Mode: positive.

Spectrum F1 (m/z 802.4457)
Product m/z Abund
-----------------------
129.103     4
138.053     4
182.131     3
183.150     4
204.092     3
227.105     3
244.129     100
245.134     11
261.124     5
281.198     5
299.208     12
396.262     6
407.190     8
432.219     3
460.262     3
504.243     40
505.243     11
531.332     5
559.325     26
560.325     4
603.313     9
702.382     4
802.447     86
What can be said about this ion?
Tentatively CC(NC(=O)C(N)CCCCN)C(=O)NC(C(=O)N1CCCC1C(=O)NC(Cc1ccc(O)cc1)C(=O)N1CCCC1C(=O)NC(CCC(N)=O)C(=O)O)C(C)C or a related isomer (C38H59N9O10, [M+H]+). Observed at 2.9 min.
Peak formulas, by exact mass: 802.447 = C38H60N9O10+ precursor; 702.382 = C34H52N7O9+; 504.243 = C19H34N7O9+; 299.208 = C14H27N4O3+; 281.198 = C14H25N4O2+; 261.124 = C14H17N2O3+; 244.129 = C10H18N3O4+
Possible structures for C38H59N9O10 [M+H]+ (probability): CC(NC(=O)C(N)CCCCN)C(=O)NC(C(=O)N1CCCC1C(=O)NC(Cc1ccc(O)cc1)C(=O)N1CCCC1C(=O)NC(CCC(N)=O)C(=O)O)C(C)C, p=51%; CC(N)C(=O)NC(CCCCN)C(=O)NC(C(=O)N1CCCC1C(=O)NC(Cc1ccc(O)cc1)C(=O)N1CCCC1C(=O)NC(CCC(N)=O)C(=O)O)C(C)C (in silico), p=4%; not listed, p=45%

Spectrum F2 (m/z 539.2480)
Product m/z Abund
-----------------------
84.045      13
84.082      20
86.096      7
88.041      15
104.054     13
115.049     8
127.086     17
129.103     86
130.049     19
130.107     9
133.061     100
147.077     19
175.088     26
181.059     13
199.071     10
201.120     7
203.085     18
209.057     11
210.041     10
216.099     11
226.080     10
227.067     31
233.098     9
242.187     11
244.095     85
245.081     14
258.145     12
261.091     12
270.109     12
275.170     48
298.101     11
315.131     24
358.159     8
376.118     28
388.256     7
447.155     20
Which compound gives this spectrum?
Fragments with one fitting formula: 147.077 C5H11N2O3+, 129.103 C6H13N2O+, 84.045 C4H6NO+. Observed at 2.9 min.

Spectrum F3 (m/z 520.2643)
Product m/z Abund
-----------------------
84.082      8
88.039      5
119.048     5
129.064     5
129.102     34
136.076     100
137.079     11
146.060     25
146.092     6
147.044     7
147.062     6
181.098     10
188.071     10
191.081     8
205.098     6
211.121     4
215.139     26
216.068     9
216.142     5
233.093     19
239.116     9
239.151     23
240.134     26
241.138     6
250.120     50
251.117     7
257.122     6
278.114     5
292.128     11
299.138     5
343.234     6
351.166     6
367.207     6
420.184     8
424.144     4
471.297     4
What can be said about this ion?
Fragments with one fitting formula: 136.076 C8H10NO+, 88.039 C3H6NO2+. Often a marker: 136.076 (tyrosine immonium); isomers are possible. Observed at 3.0 min.

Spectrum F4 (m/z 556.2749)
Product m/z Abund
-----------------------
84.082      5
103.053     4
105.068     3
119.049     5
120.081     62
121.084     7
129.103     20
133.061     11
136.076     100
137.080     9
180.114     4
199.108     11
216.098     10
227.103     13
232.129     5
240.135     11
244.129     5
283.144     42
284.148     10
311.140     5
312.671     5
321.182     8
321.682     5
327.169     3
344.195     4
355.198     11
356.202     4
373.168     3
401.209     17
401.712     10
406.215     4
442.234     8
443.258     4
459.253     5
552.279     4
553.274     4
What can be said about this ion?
Ion C28H38N5O7+, likely [M+H]+ of C28H37N5O7; structure open. Observed at 3.1 min.
Peak formulas, by exact mass: 442.234 = C24H32N3O5+; 401.209 = C22H29N2O5+; 355.198 = C16H27N4O5+; 321.182 = C17H25N2O4+; 311.140 = C18H19N2O3+; 283.144 = C17H19N2O2+; 244.129 = C10H18N3O4+; 240.135 = C11H18N3O3+; 232.129 = C9H18N3O4+; 227.103 = C10H15N2O4+; 216.098 = C8H14N3O4+; 199.108 = C9H15N2O3+; 136.076 = C8H10NO+; 133.061 = C4H9N2O3+; 129.103 = C6H13N2O+; 120.081 = C8H10N+; 119.049 = C8H7O+

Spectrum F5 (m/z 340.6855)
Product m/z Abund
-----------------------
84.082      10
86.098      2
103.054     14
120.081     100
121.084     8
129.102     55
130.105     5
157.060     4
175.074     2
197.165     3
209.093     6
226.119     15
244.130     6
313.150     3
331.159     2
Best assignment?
Fragments with one fitting formula: 120.081 C8H10N+, 103.054 C8H7+, 84.082 C5H10N+. Often a marker: 120.081 (phenylalanine immonium); isomers are possible. Observed at 3.1 min.

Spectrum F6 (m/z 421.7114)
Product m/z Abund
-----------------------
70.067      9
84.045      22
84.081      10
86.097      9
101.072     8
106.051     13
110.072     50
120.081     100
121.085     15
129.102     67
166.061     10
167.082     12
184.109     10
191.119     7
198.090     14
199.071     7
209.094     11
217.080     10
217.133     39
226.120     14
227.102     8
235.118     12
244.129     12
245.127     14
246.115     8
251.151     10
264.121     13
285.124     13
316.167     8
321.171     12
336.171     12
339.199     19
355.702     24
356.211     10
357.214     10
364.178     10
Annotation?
Fragments with one fitting formula: 129.102 C6H13N2O+, 120.081 C8H10N+, 110.072 C5H8N3+, 101.072 C4H9N2O+, 86.097 C5H12N+, 84.081 C5H10N+. Often a marker: 120.081 (phenylalanine immonium), 110.072 (histidine immonium); isomers are possible. Observed at 3.1 min.

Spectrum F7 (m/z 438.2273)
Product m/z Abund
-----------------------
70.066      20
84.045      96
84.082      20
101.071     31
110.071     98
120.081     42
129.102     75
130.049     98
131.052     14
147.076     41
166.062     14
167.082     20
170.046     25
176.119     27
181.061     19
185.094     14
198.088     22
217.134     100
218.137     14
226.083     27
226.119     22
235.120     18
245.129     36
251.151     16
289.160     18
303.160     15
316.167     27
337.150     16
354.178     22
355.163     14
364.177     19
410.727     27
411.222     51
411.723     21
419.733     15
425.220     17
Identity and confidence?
Fragments with one fitting formula: 147.076 C5H11N2O3+, 130.049 C5H8NO3+, 120.081 C8H10N+, 110.071 C5H8N3+, 101.071 C4H9N2O+, 84.045 C4H6NO+. Often a marker: 120.081 (phenylalanine immonium), 110.071 (histidine immonium), 84.045 (glutamate or glutamine fragment); isomers are possible. Observed at 3.1 min.

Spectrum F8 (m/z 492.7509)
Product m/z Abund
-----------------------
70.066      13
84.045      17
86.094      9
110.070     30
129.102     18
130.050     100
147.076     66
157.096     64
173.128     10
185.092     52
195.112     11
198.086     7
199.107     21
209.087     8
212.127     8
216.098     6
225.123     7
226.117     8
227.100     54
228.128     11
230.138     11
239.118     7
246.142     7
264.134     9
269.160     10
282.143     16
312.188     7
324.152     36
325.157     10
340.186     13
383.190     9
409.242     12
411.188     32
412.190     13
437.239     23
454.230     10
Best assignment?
Fragments with one fitting formula: 130.050 C5H8NO3+, 84.045 C4H6NO+, 70.066 C4H8N+. Often a marker: 84.045 (glutamate or glutamine fragment); isomers are possible. Observed at 3.3 min.

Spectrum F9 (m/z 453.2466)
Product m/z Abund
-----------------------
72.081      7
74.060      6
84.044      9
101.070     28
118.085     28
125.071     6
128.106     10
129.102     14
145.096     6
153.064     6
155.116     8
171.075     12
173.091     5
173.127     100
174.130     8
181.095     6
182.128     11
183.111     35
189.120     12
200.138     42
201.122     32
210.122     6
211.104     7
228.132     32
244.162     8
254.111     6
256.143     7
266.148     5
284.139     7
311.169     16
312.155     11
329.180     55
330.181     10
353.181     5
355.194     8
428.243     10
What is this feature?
Fragments with one fitting formula: 173.091 C7H13N2O3+, 129.102 C6H13N2O+, 101.070 C4H9N2O+, 84.044 C4H6NO+, 74.060 C3H8NO+, 72.081 C4H10N+. Observed at 3.4 min.

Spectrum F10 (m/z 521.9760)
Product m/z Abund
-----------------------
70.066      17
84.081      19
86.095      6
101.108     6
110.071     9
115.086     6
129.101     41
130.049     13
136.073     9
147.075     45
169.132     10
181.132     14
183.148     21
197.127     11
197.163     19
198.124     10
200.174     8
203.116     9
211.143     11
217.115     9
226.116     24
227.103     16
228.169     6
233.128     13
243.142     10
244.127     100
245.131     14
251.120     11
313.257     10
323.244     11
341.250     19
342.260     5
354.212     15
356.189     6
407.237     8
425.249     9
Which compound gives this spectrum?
Fragments with one fitting formula: 130.049 C5H8NO3+, 110.071 C5H8N3+, 101.108 C5H13N2+, 84.081 C5H10N+, 70.066 C4H8N+. Often a marker: 84.081 (lysine or pipecolate immonium), 70.066 (proline immonium); isomers are possible. Observed at 3.6 min.

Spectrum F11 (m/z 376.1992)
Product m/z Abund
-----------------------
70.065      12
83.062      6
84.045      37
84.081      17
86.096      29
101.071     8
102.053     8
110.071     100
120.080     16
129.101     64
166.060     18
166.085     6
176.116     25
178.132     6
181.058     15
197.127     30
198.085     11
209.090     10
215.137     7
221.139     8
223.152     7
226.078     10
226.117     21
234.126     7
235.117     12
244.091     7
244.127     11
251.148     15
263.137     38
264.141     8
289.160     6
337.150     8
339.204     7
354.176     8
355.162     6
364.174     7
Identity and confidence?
Fragments with one fitting formula: 110.071 C5H8N3+, 101.071 C4H9N2O+, 86.096 C5H12N+, 84.081 C5H10N+, 84.045 C4H6NO+, 70.065 C4H8N+. Often a marker: 110.071 (histidine immonium), 86.096 (leucine or isoleucine immonium), 84.081 (lysine or pipecolate immonium); isomers are possible. Observed at 3.6 min.

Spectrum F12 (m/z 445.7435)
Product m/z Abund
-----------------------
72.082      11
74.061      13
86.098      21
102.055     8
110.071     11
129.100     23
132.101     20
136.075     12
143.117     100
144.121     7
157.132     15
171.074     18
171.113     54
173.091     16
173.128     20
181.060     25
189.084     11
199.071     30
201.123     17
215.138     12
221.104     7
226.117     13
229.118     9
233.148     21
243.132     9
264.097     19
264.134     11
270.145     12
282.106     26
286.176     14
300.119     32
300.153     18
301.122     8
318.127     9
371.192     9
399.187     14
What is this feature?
Fragments with one fitting formula: 110.071 C5H8N3+, 102.055 C4H8NO2+, 74.061 C3H8NO+, 72.082 C4H10N+. Observed at 3.7 min.

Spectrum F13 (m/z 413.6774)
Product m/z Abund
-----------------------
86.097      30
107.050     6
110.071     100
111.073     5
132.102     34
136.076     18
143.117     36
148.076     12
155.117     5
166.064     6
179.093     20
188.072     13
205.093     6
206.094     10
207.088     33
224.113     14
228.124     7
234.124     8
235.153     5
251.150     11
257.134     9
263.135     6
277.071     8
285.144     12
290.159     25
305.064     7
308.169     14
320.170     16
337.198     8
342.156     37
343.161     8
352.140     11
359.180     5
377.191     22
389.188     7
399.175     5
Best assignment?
Fragments with one fitting formula: 136.076 C8H10NO+, 110.071 C5H8N3+, 107.050 C7H7O+, 86.097 C5H12N+. Often a marker: 136.076 (tyrosine immonium), 110.071 (histidine immonium), 86.097 (leucine or isoleucine immonium); isomers are possible. Observed at 3.7 min.

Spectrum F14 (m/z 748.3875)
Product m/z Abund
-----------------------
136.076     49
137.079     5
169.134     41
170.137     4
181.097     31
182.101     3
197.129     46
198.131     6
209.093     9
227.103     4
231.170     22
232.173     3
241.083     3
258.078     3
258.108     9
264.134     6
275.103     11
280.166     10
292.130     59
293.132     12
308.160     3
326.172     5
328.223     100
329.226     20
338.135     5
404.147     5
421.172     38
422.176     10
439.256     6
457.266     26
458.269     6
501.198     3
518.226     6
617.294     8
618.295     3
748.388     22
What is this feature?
Tentatively CC(C)CC(NC(=O)C(NC(=O)C1CCCN1C(=O)C(CCC(=O)O)NC(=O)C(CCC(N)=O)NC(=O)C(N)Cc1ccc(O)cc1)C(C)C)C(=O)O or a related isomer (C35H53N7O11, [M+H]+). Observed at 3.8 min.
Peak formulas, by exact mass: 748.388 = C35H54N7O11+ precursor; 518.226 = C24H32N5O8+; 280.166 = C14H22N3O3+; 275.103 = C14H15N2O4+; 264.134 = C13H18N3O3+; 258.108 = C10H16N3O5+; 231.170 = C11H23N2O3+; 209.093 = C10H13N2O3+; 197.129 = C10H17N2O2+; 181.097 = C9H13N2O2+; 169.134 = C9H17N2O+; 136.076 = C8H10NO+
Possible structures for C35H53N7O11 [M+H]+ (probability): CC(C)CC(NC(=O)C(NC(=O)C1CCCN1C(=O)C(CCC(=O)O)NC(=O)C(CCC(N)=O)NC(=O)C(N)Cc1ccc(O)cc1)C(C)C)C(=O)O, p=52%; not listed, p=48%

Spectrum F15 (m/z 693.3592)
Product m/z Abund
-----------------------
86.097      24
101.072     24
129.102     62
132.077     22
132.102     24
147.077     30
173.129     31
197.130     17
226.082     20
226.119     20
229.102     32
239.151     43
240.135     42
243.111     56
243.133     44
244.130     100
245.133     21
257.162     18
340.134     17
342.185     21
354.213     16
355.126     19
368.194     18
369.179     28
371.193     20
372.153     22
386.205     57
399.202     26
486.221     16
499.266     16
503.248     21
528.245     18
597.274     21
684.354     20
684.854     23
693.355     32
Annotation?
Fragments with one fitting formula: 147.077 C5H11N2O3+, 132.102 C6H14NO2+, 129.102 C6H13N2O+, 101.072 C4H9N2O+, 86.097 C5H12N+. Often a marker: 86.097 (leucine or isoleucine immonium); isomers are possible. Observed at 3.8 min.

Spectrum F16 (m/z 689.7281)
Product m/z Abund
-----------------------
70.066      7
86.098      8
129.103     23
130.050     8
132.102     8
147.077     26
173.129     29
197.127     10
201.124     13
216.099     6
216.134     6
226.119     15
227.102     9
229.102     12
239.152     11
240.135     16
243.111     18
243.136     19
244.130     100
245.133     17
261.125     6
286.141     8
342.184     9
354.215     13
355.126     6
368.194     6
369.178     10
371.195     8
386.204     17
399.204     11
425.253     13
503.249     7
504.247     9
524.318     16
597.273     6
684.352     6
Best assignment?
Fragments with one fitting formula: 147.077 C5H11N2O3+, 130.050 C5H8NO3+, 129.103 C6H13N2O+. Observed at 3.8 min.

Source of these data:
Organism: Bos taurus (cow) with fermenting bacteria
MS platform: maXis
Sample metadata: material: milk with yogurt culture; method: C18 reverse phase, positive ESI, maXis Impact; extract: ethanol-water (19:1); brand: homemade (Horizon milk+Kroger yogurt)
Data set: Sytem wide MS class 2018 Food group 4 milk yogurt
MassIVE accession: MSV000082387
